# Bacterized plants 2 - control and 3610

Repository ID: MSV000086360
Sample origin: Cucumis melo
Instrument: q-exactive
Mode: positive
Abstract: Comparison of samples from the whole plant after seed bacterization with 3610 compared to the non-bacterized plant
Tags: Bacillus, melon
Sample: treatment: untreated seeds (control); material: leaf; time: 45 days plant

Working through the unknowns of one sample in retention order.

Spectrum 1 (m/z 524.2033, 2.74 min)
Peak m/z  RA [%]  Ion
108.081  36  C7H10N+
136.076  62  C8H10NO+
138.092  38  C8H12NO+
166.087  73  C9H12NO2+
195.081  50  C14H11O+
204.066  100  C11H10NO3+
323.103  47  C18H15N2O4+
324.110  80  C18H16N2O4+•
325.118  88  C18H17N2O4+
339.098  28  C18H15N2O5+
341.114  27  C18H17N2O5+
357.145  61  C19H21N2O5+
492.177  83  C26H26N3O7+
524.202  29  C27H30N3O8+ (precursor)
Annotation: Best ion formula, uncertain: C27H30N3O8+. A better scan would help confirm this. Estimated probability 0.79.

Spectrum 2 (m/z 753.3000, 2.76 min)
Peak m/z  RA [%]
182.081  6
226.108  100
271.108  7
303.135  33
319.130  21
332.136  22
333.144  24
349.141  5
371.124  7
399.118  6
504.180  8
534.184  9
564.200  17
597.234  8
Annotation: No confident match or formula.

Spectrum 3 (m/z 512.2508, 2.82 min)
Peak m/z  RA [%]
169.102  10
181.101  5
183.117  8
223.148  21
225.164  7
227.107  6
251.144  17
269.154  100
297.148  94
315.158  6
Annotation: Small ions: 169.102 C13H13+.

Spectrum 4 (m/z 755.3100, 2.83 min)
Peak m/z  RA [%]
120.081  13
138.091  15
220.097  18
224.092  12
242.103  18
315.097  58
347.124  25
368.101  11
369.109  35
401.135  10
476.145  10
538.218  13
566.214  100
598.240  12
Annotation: Small ions: 138.091 C8H12NO+, 120.081 C8H10N+.

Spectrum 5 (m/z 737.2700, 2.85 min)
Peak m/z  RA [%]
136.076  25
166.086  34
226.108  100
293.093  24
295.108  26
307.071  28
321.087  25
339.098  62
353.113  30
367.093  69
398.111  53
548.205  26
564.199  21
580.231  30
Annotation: Small ions: 136.076 C8H10NO+. Commonly read as 136.076 (tyrosine immonium), though other structures fit. Candidate ion formulas, none certain: C41H41N2O11+ (score 0.12, explains 100%).

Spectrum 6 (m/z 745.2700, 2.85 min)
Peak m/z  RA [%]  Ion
179.055  9  C6H11O6+
332.077  41  C16H14NO7+
347.101  39  C18H16N2NaO4+
369.106  12
390.083  9  C18H16NO9+
391.090  100
422.109  11
423.117  50
498.165  9
513.187  10
556.170  13
557.177  12
588.197  13
713.244  10  C35H38N4NaO11+
Annotation: Best ion formula, uncertain: C36H42N4NaO12+. Another ion of the same compound would help confirm this. Estimated probability 0.85.

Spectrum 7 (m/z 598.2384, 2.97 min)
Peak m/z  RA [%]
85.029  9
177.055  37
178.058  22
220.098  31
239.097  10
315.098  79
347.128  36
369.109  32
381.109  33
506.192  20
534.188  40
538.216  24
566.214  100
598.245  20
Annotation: Neutral losses: CH4O to 566.214, C2H4O2 to 538.216. Small ions: 85.029 C4H5O2+.

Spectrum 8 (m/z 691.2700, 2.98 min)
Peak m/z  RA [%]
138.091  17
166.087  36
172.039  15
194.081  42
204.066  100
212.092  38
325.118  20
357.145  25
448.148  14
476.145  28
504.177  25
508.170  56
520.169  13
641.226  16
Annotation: Small ions: 138.091 C8H12NO+.

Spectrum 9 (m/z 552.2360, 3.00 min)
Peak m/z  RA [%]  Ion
138.092  5  C8H12NO+
166.087  13  C9H12NO2+
207.066  10  C11H11O4+
294.100  4
327.133  5  C18H19N2O4+
335.102  13  C19H15N2O4+
339.096  4  C18H15N2O5+
339.135  59  C19H19N2O4+
354.122  12  C19H18N2O5+•
355.130  21  C19H19N2O5+
367.129  64  C20H19N2O5+
488.185  21
492.215  8
520.209  100  C28H30N3O7+
Annotation: Likely formula C29H33N3O8 ([M+H]+, ion C29H34N3O8+). Estimated probability 0.89.

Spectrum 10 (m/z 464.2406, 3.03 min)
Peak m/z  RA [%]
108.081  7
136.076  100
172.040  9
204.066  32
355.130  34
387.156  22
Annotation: Small ions: 136.076 C8H10NO+, 108.081 C7H10N+. Commonly read as 136.076 (tyrosine immonium), though other structures fit.

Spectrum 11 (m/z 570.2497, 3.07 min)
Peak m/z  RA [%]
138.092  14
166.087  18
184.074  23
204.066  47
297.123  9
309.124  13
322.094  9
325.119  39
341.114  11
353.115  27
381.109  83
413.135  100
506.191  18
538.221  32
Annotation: Small ions: 138.092 C8H12NO+.

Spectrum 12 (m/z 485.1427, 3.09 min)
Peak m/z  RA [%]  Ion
245.064  4  C8H14NaO7+
399.141  10  C20H24NaO7+
441.152  71  C22H26NaO8+
441.208  4
485.142  100  C23H26NaO10+ (precursor)
Annotation: Likely formula C23H26O10 ([M+Na]+, ion C23H26NaO10+). Estimated probability 0.82.

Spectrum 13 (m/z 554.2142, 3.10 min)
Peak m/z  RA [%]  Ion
108.081  13  C7H10N+
136.076  43  C8H10NO+
138.091  16  C8H12NO+
150.092  11  C9H12NO+
166.086  28  C9H12NO2+
281.093  17  C16H13N2O3+
293.092  11  C17H13N2O3+
353.115  13  C19H17N2O5+
357.108  38  C18H17N2O6+
369.108  50  C19H17N2O6+
444.156  12  C25H22N3O5+
462.164  13  C25H24N3O6+
504.178  18  C27H26N3O7+
522.187  100  C27H28N3O8+
Annotation: Likely formula C28H31N3O9 ([M+H]+, ion C28H32N3O9+). Estimated probability 0.78.

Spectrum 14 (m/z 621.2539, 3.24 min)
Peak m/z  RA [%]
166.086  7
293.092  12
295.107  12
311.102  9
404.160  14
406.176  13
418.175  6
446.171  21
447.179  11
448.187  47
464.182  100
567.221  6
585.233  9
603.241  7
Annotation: No confident match or formula.

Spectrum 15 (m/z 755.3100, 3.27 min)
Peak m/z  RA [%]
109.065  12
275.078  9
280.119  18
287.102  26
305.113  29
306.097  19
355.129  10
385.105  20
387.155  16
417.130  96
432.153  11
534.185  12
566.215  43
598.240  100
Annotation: Small ions: 109.065 C7H9O+.

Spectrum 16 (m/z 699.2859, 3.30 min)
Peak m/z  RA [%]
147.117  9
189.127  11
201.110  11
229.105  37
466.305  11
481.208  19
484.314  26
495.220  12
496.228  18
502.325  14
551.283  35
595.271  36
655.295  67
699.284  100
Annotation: Neutral losses: CO2 to 655.295. Small ions: 147.117 C11H15+.

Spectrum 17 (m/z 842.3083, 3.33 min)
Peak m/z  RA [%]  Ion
105.070  18  C8H9+
121.065  23  C8H9O+
133.065  30  C9H9O+
145.101  24  C11H13+
159.117  16  C12H15+
169.101  5  C13H13+
173.096  87  C12H13O+
187.112  55  C13H15O+
197.097  13  C14H13O+
205.122  20  C13H17O2+
215.107  100  C14H15O2+
233.117  81  C14H17O3+
337.128  20  C17H21O7+
355.138  16  C17H23O8+
Annotation: Best ion formula, uncertain: C38H52NO20+. Estimated probability 0.51.

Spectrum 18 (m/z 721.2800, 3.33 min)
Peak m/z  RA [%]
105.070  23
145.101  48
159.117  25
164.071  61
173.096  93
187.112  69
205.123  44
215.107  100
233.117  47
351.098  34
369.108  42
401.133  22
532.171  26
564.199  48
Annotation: Small ions: 159.117 C12H15+, 145.101 C11H13+, 105.070 C8H9+.

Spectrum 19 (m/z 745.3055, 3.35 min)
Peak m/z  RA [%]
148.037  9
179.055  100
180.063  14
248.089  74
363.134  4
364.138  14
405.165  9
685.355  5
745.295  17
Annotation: Candidate ion formulas, none certain: C33H49N2O17+ (score 0.11, explains 94%).

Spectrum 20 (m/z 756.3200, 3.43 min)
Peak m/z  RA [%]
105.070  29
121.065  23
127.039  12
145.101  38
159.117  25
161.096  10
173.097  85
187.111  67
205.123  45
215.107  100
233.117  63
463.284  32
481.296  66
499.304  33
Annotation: Small ions: 159.117 C12H15+, 145.101 C11H13+, 127.039 C6H7O3+, 121.065 C8H9O+, 105.070 C8H9+. Candidate ion formulas, none certain: C46H46NO9+ (score 0.08, explains 100%).

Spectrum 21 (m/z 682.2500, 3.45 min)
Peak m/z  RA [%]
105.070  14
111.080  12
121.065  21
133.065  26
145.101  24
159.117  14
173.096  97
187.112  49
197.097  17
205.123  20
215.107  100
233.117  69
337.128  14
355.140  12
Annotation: Small ions: 159.117 C12H15+, 145.101 C11H13+, 121.065 C8H9O+, 111.080 C7H11O+, 105.070 C8H9+. Candidate ion formulas, none certain: C35H40NO13+ (score 0.49, explains 93%).

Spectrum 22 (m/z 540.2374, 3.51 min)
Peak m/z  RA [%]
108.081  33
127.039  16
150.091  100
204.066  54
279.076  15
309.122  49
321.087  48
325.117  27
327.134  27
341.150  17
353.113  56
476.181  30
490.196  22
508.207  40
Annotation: Small ions: 150.091 C9H12NO+, 127.039 C6H7O3+, 108.081 C7H10N+.

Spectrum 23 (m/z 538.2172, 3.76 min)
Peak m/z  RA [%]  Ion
110.096  10  C7H12N+
138.091  18  C8H12NO+
166.086  28  C9H12NO2+
279.076  12  C16H11N2O3+
294.100  8
309.123  16  C18H17N2O3+
335.103  12  C19H15N2O4+
338.090  22  C18H14N2O5+•
341.113  10  C18H17N2O5+
353.114  100  C19H17N2O5+
373.140  15  C19H21N2O6+
385.140  25  C20H21N2O6+
506.192  34  C27H28N3O7+
538.219  69  C28H32N3O8+ (precursor)
Annotation: Likely formula C28H31N3O8 ([M+H]+, ion C28H32N3O8+). Estimated probability 0.82.

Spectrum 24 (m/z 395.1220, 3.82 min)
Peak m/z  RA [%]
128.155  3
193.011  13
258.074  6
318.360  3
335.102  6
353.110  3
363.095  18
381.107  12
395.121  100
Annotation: Neutral losses: CH4O to 363.095, C2H4O2 to 335.102. Candidate ion formulas, none certain: C14H24N2O9P+ (score 0.59, explains 83%); C19H18F3N2O4+ (score 0.30, explains 83%); C19H20N2NaO6+ (score 0.10, explains 83%). If right, neutral C14H23N2O9P, [M+H]+. Assuming C14H24N2O9P+: main product ions: 381.107 C13H22N2O9P+, 363.095 C13H20N2O8P+, 353.110 C12H22N2O8P+, 335.102 C12H20N2O7P+, 258.074 C7H17NO7P+, 193.011 C2H10O8P+.

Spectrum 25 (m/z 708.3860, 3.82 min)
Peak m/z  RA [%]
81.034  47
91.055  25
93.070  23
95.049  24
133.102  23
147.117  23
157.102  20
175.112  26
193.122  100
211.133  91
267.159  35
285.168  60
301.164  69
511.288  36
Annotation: Small ions: 157.102 C12H13+, 147.117 C11H15+, 133.102 C10H13+, 95.049 C6H7O+, 93.070 C7H9+, 91.055 C7H7+, 81.034 C5H5O+. Commonly read as 91.055 (benzyl or tropylium), though other structures fit. Candidate ion formulas, none certain: C37H59NO10P+ (score 0.08, explains 100%).

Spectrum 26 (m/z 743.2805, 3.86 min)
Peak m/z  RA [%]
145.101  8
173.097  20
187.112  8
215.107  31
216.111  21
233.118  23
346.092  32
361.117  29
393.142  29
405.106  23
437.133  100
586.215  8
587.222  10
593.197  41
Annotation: Small ions: 145.101 C11H13+. Candidate ion formulas, none certain: C40H43N2O12+ (score 0.10, explains 100%).

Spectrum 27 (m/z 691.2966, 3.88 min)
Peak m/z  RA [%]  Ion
150.091  25  C9H12NO+
301.116  8
333.146  8  C17H21N2O5+
397.139  11  C21H21N2O6+
401.444  7
472.148  30  C23H24N2O9+•
502.192  11
534.223  100  C29H32N3O7+
535.232  24
552.231  15
556.147  8
590.679  7
641.259  12  C35H37N4O8+
683.165  8
Annotation: Best ion formula, uncertain: C36H43N4O10+. Another ion of the same compound would help confirm this. Estimated probability 0.59.

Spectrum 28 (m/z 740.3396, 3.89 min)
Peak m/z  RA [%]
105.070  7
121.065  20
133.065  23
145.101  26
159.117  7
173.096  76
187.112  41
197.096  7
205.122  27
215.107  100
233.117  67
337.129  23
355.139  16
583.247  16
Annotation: Small ions: 159.117 C12H15+, 145.101 C11H13+, 121.065 C8H9O+, 105.070 C8H9+. Candidate ion formulas, none certain: C38H50N3O12+ (score 0.12, explains 95%).

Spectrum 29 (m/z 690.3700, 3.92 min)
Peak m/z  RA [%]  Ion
81.034  24  C5H5O+
81.070  11  C6H9+
83.086  15  C6H11+
93.070  10  C7H9+
135.117  10  C10H15+
145.101  11  C11H13+
163.112  27  C11H15O+
175.112  15  C12H15O+
193.122  51  C12H17O2+
211.133  54  C12H19O3+
283.154  54  C15H23O5+
285.169  31  C15H25O5+
475.272  14
493.280  100  C27H41O8+
Annotation: Tentatively the lipid MGDG 24:5;O4 (C33H52O14, [M+NH4]+). Estimated probability 0.51.
